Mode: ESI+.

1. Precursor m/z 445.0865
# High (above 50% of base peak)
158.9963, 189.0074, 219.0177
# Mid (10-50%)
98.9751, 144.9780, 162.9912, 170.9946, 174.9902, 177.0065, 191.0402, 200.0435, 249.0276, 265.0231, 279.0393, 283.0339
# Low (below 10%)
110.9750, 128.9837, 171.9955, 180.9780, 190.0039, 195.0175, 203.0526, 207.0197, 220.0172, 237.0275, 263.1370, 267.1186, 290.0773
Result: Precursor loses C6H10O5 to 283.0339, C6H12O6 to 265.0231. No formula scored well. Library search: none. Observed at 0.5 min.

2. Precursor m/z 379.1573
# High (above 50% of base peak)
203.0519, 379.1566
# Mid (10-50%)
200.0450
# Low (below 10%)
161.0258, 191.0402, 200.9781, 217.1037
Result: Best ion formula, uncertain: C14H28NaO10+. Observed at 0.9 min.
Structure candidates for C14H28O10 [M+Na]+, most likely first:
- CCC(O)C(O)C(OC1OC(CO)C(O)C(O)C1O)C(CO)OC 13%
- CC(C)C(O)C(O)C(OC1OC(CO)C(O)C(O)C1O)C(O)CO 9%
- other 78%
Peak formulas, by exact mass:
- 203.0519 = C6H12NaO6+
- 217.1037 = C8H18NaO5+
- 379.1566 = C14H28NaO10+ precursor

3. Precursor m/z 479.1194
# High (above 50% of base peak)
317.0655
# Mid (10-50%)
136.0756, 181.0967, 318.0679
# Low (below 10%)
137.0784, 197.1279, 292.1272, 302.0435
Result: Precursor loses C6H10O5 to 317.0655. Small ions: 136.0756 C8H10NO+. No formula scored well. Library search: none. Observed at 3.3 min.

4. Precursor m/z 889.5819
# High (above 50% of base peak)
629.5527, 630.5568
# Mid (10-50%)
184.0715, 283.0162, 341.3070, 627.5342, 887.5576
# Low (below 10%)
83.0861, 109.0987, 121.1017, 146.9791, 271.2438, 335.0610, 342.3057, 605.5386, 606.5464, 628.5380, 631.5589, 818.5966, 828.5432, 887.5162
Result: The ion is C47H86O13P+. Observed at 8.1 min.

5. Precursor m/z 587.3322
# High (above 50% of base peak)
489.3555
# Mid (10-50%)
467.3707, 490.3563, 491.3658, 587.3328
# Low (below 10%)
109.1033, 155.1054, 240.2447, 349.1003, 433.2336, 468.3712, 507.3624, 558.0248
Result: Probably PA 25:1;O, C28H53O9P, as [M+Na]+. Observed at 8.8 min.
Peak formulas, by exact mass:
- 433.2336 = C21H38O7P+
- 467.3707 = C26H52NaO5+
- 489.3555 = C28H50NaO5+ (H3PO4 lost)
- 587.3328 = C28H53NaO9P+ precursor

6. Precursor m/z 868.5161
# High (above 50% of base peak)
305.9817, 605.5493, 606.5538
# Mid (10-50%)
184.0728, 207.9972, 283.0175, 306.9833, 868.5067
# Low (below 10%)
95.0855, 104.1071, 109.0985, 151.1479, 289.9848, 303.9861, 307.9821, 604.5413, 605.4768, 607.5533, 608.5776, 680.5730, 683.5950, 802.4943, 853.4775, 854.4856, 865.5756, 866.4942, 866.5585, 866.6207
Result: Small ions: 104.1071 C5H14NO+, 95.0855 C7H11+. No formula scored well. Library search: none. Observed at 9.5 min.

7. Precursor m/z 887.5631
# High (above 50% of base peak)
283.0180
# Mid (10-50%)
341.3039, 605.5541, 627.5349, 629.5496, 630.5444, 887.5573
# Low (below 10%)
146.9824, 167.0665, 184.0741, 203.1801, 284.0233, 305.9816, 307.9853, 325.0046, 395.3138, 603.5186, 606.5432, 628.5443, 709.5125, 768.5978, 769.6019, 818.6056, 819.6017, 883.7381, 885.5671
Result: Likely formula C45H85O13P ([M+Na]+, ion C45H85NaO13P+). Class: Glycerophospholipids. Observed at 9.8 min.
Peak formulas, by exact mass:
- 146.9824 = C2H5NaO4P+
- 203.1801 = C15H23+
- 283.0180 = C6H13NaO9P+
- 341.3039 = C21H41O3+
- 627.5349 = C41H71O4+
- 629.5496 = C41H73O4+
- 709.5125 = C39H75NaO7P+
- 887.5573 = C45H85NaO13P+ precursor

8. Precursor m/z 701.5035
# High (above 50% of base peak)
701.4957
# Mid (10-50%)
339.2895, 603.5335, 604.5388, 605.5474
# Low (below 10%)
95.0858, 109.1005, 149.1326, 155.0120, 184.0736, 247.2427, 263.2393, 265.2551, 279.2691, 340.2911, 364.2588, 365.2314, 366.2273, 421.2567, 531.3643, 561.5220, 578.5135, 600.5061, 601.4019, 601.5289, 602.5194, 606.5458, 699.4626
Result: Small ions: 149.1326 C11H17+, 109.1005 C8H13+, 95.0858 C7H11+. No formula scored well. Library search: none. Observed at 9.9 min.

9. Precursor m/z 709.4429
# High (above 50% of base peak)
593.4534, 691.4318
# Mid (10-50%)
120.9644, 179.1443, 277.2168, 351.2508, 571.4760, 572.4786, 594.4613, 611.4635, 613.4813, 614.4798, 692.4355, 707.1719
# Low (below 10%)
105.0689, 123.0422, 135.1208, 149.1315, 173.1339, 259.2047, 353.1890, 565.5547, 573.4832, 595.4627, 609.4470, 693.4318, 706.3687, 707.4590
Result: Best ion formula, uncertain: C37H67NaO9P+. Observed at 10.3 min.

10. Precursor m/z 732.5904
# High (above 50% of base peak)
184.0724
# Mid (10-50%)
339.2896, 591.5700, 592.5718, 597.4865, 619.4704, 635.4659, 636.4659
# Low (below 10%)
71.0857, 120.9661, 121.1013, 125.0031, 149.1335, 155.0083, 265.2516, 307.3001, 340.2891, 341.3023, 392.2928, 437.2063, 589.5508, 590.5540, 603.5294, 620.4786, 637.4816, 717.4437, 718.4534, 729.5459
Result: Best ion formula, uncertain: C41H83NO7P+. Class: Glycerophospholipids. A better scan would help confirm this. Observed at 10.3 min.
Peak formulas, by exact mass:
- 71.0857 = C5H11+
- 121.1013 = C9H13+
- 184.0724 = C5H15NO4P+
- 265.2516 = C18H33O+
- 307.3001 = C21H39O+
- 339.2896 = C21H39O3+
- 392.2928 = C20H43NO4P+
- 591.5700 = C39H75O3+
- 619.4704 = C34H68O7P+

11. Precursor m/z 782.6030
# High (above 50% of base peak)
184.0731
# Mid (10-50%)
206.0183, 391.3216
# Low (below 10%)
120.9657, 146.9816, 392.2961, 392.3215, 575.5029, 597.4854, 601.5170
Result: Best ion formula, uncertain: C45H85NO7P+. Observed at 10.5 min.
Peak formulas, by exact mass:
- 184.0731 = C5H15NO4P+
- 601.5170 = C39H69O4+

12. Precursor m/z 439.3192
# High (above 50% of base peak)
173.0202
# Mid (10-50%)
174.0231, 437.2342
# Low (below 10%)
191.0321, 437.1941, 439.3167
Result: Formula candidates: C22H48O6P+, score 0.12. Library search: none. Observed at 10.5 min.

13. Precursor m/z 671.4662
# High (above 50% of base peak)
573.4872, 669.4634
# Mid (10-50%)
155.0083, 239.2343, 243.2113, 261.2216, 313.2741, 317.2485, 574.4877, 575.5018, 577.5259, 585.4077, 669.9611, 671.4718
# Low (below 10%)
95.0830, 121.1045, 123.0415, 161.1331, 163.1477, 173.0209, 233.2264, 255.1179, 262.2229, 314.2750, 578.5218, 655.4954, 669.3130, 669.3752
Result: Likely formula C37H67O8P ([M+H]+, ion C37H68O8P+). Observed at 10.8 min.

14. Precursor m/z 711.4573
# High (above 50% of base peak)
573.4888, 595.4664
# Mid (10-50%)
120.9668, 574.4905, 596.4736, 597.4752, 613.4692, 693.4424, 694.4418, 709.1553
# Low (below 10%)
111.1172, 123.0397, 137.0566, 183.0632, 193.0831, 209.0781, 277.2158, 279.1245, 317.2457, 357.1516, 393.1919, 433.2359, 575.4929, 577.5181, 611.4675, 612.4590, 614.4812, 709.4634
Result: Small ions: 111.1172 C8H15+. No formula scored well. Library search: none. Observed at 10.8 min.

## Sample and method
Source given for the study: food metagenome
Mass spectrometer: maXis
Study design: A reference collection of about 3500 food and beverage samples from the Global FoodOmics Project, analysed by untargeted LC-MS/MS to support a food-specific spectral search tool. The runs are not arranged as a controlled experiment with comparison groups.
Material: food and beverage
Extract: ethanol
Method: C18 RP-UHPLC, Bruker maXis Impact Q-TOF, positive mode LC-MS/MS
Study: Global Foodomics dataset 3500
